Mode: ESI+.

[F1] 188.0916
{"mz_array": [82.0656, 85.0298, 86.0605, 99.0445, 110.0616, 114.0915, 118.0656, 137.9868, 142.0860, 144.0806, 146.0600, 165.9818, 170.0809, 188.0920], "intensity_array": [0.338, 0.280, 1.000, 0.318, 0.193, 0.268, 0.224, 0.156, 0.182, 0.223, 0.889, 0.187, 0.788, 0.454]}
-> C8H14NO4+; most likely C8H13NO4 as [M+H]+. No structure assigned. Confidence 0.83. Retention time: 57 s.
Peaks: 188.0920 C8H14NO4+ (precursor); 170.0809 C8H12NO3+ (H2O lost); 142.0860 C7H12NO2+ (CH2O2 lost); 114.0915 C6H12NO+ (C2H2O3 lost); 110.0616 C6H8NO+ (C2H6O3 lost); 99.0445 C5H7O2+ (C3H7NO2 lost); 86.0605 C4H8NO+ (C4H6O3 lost); 85.0298 C4H5O2+ (C4H9NO2 lost); 82.0656 C5H8N+ (C3H6O4 lost)

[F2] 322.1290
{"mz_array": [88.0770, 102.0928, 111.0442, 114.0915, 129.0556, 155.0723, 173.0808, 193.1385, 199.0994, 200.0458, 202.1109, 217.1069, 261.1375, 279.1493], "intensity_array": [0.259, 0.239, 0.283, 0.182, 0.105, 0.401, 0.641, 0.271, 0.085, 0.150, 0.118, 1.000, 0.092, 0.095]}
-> Candidate ion formulas, none certain: C16H20NO6+ (score 0.86, explains 80%). Assuming C16H20NO6+: main product ions: 217.1069 C10H17O5+, 173.0808 C8H13O4+, 129.0556 C6H9O3+, 111.0442 C6H7O2+. Retention time: 123 s.

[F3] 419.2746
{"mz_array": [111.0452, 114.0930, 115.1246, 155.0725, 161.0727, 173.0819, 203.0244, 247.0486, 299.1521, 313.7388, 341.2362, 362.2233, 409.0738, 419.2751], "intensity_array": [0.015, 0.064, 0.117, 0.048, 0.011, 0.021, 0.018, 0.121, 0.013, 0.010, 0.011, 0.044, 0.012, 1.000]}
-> Low-mass fragments fit 115.1246 C6H15N2+, 114.0930 C6H12NO+. Retention time: 80 s.

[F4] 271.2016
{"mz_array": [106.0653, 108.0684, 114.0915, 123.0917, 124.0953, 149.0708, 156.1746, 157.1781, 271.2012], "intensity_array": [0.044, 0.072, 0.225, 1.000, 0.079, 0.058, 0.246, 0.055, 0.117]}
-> Best ion formula, uncertain: C14H27N2O3+. Confidence 0.53. Retention time: 91 s.
Peaks: 271.2012 C14H27N2O3+ (precursor); 156.1746 C10H22N+ (C4H5NO3 lost); 149.0708 C8H9N2O+ (C6H18O2 lost); 123.0917 C7H11N2+ (C7H16O3 lost); 114.0915 C6H12NO+ (C8H15NO2 lost); 106.0653 C7H8N+ (C7H19NO3 lost)

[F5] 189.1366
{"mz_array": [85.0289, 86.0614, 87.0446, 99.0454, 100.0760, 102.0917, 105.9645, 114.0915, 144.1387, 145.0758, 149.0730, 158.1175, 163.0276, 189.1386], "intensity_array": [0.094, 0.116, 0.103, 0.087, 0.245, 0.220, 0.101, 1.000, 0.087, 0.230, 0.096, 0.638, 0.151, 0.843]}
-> Low-mass fragments fit 86.0614 C4H8NO+. Retention time: 31 s.

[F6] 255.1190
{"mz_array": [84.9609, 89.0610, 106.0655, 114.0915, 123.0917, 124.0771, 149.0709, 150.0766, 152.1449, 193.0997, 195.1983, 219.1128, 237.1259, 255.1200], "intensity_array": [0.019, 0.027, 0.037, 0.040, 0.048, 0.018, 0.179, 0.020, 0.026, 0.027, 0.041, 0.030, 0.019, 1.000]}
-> Low-mass fragments fit 152.1449 C10H18N+, 89.0610 C4H9O2+. Commonly read as 89.0610 (polyethylene glycol unit), though other structures fit. Retention time: 135 s.

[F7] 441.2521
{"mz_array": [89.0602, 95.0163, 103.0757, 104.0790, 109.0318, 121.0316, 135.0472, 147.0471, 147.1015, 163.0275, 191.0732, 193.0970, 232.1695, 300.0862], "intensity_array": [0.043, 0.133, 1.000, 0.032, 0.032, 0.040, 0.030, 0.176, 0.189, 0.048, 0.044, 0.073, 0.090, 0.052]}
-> Best ion formula, uncertain: C20H41O8S+. Confidence 0.60. Retention time: 171 s.
Peaks: 191.0732 C8H15O3S+; 147.1015 C7H15O3+; 147.0471 C6H11O2S+; 121.0316 C4H9O2S+; 103.0757 C5H11O2+; 95.0163 C2H7O2S+; 89.0602 C4H9O2+
Chance of each structure for C20H40O8S [M+H]+: COCCOCCOCCSCCOCCOCCOCCC(=O)OC(C)(C)C, p=37%; something else, p=63%

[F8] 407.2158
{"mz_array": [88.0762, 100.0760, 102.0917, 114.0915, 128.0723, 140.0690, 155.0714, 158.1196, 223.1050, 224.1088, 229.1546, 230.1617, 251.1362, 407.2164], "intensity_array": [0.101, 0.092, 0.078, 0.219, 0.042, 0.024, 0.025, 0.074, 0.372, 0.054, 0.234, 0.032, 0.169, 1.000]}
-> C19H32N2NaO6+; most likely C19H32N2O6 as [M+Na]+. No structure assigned. Another ion of the same compound would help confirm this. Confidence 0.74. Retention time: 133 s.
Peaks: 407.2164 C19H32N2NaO6+ (precursor); 251.1362 C11H20N2NaO3+ (C8H12O3 lost); 223.1050 C9H16N2NaO3+ (C10H16O3 lost); 158.1196 C8H16NO2+; 140.0690 C5H11NNaO2+; 128.0723 C6H10NO2+; 114.0915 C6H12NO+; 102.0917 C5H12NO+; 100.0760 C5H10NO+; 88.0762 C4H10NO+

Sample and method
Species: Homo sapiens
MS platform: Q Exactive
Preparation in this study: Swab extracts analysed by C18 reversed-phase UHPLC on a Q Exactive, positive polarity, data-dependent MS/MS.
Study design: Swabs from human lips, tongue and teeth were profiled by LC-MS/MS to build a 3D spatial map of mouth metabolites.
Material: mouth swab
Method: C18 RP-UHPLC, Q Exactive, positive mode
Title: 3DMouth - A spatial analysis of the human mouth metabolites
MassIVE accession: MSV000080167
